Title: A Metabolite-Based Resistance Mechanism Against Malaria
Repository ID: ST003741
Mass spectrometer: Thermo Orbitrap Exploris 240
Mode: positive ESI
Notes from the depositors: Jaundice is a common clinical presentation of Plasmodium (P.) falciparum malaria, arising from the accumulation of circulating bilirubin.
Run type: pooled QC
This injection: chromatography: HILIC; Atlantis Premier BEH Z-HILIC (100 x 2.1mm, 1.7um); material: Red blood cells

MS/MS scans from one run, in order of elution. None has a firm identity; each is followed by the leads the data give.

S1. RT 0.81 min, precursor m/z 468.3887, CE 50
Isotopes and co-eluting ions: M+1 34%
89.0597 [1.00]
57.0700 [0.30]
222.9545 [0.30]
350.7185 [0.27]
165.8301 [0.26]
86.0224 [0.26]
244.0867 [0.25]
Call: Tentative composition C24H54NO7+. A better scan would help confirm this.

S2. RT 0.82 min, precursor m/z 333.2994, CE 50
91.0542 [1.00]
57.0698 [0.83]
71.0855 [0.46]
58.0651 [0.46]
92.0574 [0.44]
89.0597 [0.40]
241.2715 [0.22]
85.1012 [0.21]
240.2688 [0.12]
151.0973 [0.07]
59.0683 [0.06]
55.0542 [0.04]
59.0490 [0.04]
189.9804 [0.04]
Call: [M+H]+ of C19H40O4; a weak lead is 2-[2-(2-tridecoxyethoxy)ethoxy]ethanol, CCCCCCCCCCCCCOCCOCCOCCO or something close to it. Likely class: Organooxygen compounds. The spectrum may be mixed.
Annotated peaks: 55.0542: C4H7+; 57.0698: C4H9+; 59.0490: C3H7O+; 71.0855: C5H11+; 85.1012: C6H13+; 91.0542: C7H7+; 151.0973: C6H15O4+
Ranked candidates for C19H40O4 [M+H]+: 2-[2-(2-tridecoxyethoxy)ethoxy]ethanol, CCCCCCCCCCCCCOCCOCCOCCO, p=55%; 2-[2-[2-(11-methyldodecoxy)ethoxy]ethoxy]ethanol, CC(C)CCCCCCCCCCOCCOCCOCCO, p=6%; something else, p=39%

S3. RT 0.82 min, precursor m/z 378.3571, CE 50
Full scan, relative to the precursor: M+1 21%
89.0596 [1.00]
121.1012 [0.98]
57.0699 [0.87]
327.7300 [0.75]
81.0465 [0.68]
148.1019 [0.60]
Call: [M+NH4]+ of C21H44O4; a weak lead is 2-[2-(2-pentadecoxyethoxy)ethoxy]ethanol, CCCCCCCCCCCCCCCOCCOCCOCCO or something close to it. A better scan would help confirm this.
Annotated peaks: 57.0699: C4H9+; 121.1012: C9H13+
Ranked candidates for C21H44O4 [M+NH4]+: 2-[2-(2-pentadecoxyethoxy)ethoxy]ethanol, CCCCCCCCCCCCCCCOCCOCCOCCO, p=26%; something else, p=74%

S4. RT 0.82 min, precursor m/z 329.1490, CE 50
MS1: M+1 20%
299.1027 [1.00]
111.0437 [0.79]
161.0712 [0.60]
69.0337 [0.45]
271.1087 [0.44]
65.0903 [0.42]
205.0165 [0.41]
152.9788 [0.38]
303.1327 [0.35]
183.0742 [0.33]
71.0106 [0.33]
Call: Tentative composition C18H21N2O4+.
Annotated peaks: 69.0337: C4H5O+; 111.0437: C6H7O2+; 161.0712: C9H9N2O+; 299.1027: C16H15N2O4+ loss of C2H6; 303.1327: C16H19N2O4+ loss of C2H2

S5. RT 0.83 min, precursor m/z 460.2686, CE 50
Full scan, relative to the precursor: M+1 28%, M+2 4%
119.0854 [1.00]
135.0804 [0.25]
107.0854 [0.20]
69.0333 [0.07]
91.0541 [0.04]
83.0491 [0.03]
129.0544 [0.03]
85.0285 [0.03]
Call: Tentative composition C26H38NO6+. A better scan would help confirm this.
Annotated peaks: 69.0333: C4H5O+; 107.0854: C8H11+; 119.0854: C9H11+; 135.0804: C9H11O+

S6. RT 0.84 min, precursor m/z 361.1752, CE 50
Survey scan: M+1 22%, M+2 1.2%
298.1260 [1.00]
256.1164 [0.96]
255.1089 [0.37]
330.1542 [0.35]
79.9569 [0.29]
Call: Ion formula C19H25N2O5+; adduct and structure open. A better scan would help confirm this.

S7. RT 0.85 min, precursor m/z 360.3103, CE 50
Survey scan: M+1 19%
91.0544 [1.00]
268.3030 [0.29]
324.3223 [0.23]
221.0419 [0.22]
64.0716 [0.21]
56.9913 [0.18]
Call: Tentative composition C20H42NO4+. A better scan would help confirm this.

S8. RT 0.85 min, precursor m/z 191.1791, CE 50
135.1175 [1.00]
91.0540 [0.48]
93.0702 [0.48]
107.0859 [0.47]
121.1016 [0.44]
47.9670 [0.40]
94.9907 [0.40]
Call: Tentative composition C14H23+. The spectrum may be mixed.
Annotated peaks: 91.0540: C7H7+; 93.0702: C7H9+ loss of C7H14; 107.0859: C8H11+ loss of C6H12; 121.1016: C9H13+ loss of C5H10; 135.1175: C10H15+ loss of C4H8

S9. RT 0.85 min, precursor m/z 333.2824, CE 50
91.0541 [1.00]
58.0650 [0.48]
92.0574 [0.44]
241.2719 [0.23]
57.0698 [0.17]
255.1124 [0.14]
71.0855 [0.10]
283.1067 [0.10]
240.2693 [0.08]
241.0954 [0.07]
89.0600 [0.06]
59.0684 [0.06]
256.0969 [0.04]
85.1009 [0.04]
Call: Ion formula C18H38NO4+; adduct and structure open. What was isolated is the M+1 isotope of that ion. The spectrum may be mixed.

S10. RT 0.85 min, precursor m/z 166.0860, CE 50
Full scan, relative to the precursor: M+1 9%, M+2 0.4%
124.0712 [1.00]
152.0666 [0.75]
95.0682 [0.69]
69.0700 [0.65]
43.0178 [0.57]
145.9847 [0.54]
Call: Ion formula C9H12NO2+; adduct and structure open. Some main peaks are unassigned, so the spectrum may be mixed.

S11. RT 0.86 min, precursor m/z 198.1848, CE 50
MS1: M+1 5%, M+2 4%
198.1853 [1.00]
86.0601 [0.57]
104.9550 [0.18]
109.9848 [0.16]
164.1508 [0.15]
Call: Ion C12H24NO+, likely [M+H]+ of C12H23NO; structure open.
Annotated peaks: 86.0601: C4H8NO+; 198.1853: C12H24NO+ (precursor)
Ranked candidates for C12H23NO [M+H]+: Azacyclotridecan-2-one, O=C1CCCCCCCCCCCN1, p=14%; something else, p=86%

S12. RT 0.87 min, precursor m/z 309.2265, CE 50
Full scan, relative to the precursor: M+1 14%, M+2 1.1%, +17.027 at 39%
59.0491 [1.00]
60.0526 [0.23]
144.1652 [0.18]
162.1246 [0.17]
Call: Likely PPG (5), CC(O)COC(C)COC(C)COC(C)COC(C)CO (C15H32O6, [M+H]+). Likely class: Organooxygen compounds.
Annotated peaks: 59.0491: C3H7O+
Ranked candidates for C15H32O6 [M+H]+: PPG (5), CC(O)COC(C)COC(C)COC(C)COC(C)CO, p=83%; something else, p=17%

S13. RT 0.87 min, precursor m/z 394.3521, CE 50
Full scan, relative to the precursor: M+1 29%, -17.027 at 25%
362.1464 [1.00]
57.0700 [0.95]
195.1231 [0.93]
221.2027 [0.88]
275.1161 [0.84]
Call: Ion formula C21H48NO5+; adduct and structure open. A better scan would help confirm this. Some main peaks are unassigned, so the spectrum may be mixed.

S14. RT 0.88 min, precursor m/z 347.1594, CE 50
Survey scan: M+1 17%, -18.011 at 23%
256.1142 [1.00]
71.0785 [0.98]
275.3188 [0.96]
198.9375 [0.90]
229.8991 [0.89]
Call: Tentative composition C18H23N2O5+. Another ion of the same compound would help confirm this. Some main peaks are unassigned, so the spectrum may be mixed.

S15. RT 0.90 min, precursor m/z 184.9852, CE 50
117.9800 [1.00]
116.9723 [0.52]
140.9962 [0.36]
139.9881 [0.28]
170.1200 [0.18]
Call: Reads as inorganic or metal-containing ion. A better scan would help confirm this.

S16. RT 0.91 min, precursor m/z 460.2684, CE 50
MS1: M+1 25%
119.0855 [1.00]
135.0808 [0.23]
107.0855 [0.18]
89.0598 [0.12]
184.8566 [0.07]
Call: Tentative composition C26H38NO6+.
Annotated peaks: 107.0855: C8H11+; 119.0855: C9H11+; 135.0808: C9H11O+

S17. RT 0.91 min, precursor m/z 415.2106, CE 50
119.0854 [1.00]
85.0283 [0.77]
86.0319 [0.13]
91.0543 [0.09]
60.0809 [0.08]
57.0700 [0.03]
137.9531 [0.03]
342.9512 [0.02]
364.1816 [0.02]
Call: Tentative composition C24H31O6+. The spectrum may be mixed.
Annotated peaks: 85.0283: C4H5O2+; 91.0543: C7H7+; 119.0854: C9H11+
Ranked candidates for C24H32O7 [M+H-H2O]+: Schizandrin, COc1cc2c(c(OC)c1OC)-c1c(cc(OC)c(OC)c1OC)CC(C)(O)C(C)C2, p=15%; something else, p=85%

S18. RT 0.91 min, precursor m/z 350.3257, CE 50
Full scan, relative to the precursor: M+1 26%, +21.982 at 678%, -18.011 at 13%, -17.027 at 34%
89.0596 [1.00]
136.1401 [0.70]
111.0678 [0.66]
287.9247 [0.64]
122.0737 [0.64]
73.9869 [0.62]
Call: Tentative composition C19H44NO4+. A better scan would help confirm this.

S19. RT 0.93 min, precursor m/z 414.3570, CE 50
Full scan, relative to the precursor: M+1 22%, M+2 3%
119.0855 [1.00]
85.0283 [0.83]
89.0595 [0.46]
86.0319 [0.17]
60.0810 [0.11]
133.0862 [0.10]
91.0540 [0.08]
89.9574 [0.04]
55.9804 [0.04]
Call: Tentative composition C24H48NO4+.
Annotated peaks: 60.0810: C3H10N+; 85.0283: C4H5O2+; 91.0540: C7H7+; 119.0855: C9H11+

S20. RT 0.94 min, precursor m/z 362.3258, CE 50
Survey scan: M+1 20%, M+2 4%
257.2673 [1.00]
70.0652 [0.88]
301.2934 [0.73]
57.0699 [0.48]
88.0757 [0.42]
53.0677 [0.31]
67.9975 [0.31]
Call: Ion formula C20H44NO4+; adduct and structure open. A better scan would help confirm this.

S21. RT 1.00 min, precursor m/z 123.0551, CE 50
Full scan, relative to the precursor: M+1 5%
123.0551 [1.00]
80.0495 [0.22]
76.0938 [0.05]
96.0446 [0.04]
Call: [M+H]+ of C6H6N2O; best candidate, uncertain: Nicotinamide, NC(=O)c1cccnc1.
Annotated peaks: 80.0495: C5H6N+ loss of HNCO; 96.0446: C5H6NO+ loss of HCN; 123.0551: C6H7N2O+ (precursor)
Ranked candidates for C6H6N2O [M+H]+: Nicotinamide, NC(=O)c1cccnc1, p=56%; Isonicotinamide, NC(=O)c1ccncc1, p=11%; something else, p=33%

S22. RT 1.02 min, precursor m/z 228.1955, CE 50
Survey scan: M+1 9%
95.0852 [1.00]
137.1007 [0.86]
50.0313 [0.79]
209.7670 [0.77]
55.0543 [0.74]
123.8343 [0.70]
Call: Ion formula C13H26NO2+; adduct and structure open. Some main peaks are unassigned, so the spectrum may be mixed.

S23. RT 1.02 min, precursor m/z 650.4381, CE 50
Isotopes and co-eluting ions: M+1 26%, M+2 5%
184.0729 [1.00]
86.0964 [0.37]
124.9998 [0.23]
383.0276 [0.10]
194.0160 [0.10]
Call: A weak lead: PC 25:1;O, C33H65NO9P, [M]+.
Annotated peaks: 86.0964: C5H12N+; 124.9998: C2H6O4P+; 184.0729: C5H15NO4P+

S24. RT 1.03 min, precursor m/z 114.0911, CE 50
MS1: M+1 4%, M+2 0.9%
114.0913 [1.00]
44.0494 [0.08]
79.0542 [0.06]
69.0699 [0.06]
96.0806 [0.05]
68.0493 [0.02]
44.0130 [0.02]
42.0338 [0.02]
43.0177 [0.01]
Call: Likely Caprolactam, OC1=NCCCCC1 (C6H11NO, [M+H]+). Likely class: Lactams.
Annotated peaks: 42.0338: C2H4N+ loss of C4H8O; 43.0177: C2H3O+ loss of C4H9N; 44.0130: CH2NO+ loss of C5H10; 44.0494: C2H6N+ loss of C4H6O; 68.0493: C4H6N+ loss of C2H6O; 69.0699: C5H9+ loss of CH3NO; 79.0542: C6H7+ loss of H2O + NH3; 96.0806: C6H10N+ loss of H2O; 114.0913: C6H12NO+ (precursor)
Ranked candidates for C6H11NO [M+H]+: Caprolactam, OC1=NCCCCC1, p=77%; Cyclohexanone oxime, ON=C1CCCCC1, p=9%; something else, p=14%

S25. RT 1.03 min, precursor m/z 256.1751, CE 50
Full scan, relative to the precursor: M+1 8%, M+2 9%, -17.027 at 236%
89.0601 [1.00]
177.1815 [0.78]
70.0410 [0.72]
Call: Ion C10H26NO6+, likely [M+NH4]+ of C10H22O6; structure open. Another ion of the same compound would help confirm this.
Annotated peaks: 89.0601: C4H9O2+

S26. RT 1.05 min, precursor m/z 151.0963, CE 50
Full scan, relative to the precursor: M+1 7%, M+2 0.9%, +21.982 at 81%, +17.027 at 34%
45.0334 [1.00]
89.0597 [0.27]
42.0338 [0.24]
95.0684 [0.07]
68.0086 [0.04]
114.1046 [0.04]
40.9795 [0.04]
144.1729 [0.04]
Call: Ion C6H15O4+, likely [M+H]+ of C6H14O4; structure open. A better scan would help confirm this.
Annotated peaks: 45.0334: C2H5O+; 89.0597: C4H9O2+ loss of C2H6O2
Ranked candidates for C6H14O4 [M+H]+: Triethylene glycol, OCCOCCOCCO, p=35%; something else, p=65%

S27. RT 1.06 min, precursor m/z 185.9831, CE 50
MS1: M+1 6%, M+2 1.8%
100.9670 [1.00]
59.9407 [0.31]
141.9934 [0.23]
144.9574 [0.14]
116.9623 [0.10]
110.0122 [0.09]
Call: Reads as inorganic or metal-containing ion.

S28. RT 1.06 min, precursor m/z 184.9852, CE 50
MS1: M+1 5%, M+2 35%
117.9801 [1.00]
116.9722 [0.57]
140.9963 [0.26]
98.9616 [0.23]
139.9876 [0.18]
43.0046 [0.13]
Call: Reads as inorganic or metal-containing ion.

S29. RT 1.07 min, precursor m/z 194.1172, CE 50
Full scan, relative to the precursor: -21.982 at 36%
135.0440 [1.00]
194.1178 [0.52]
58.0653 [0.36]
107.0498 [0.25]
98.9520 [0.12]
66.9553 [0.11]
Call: Neutral losses: C3H9N to 135.0440.
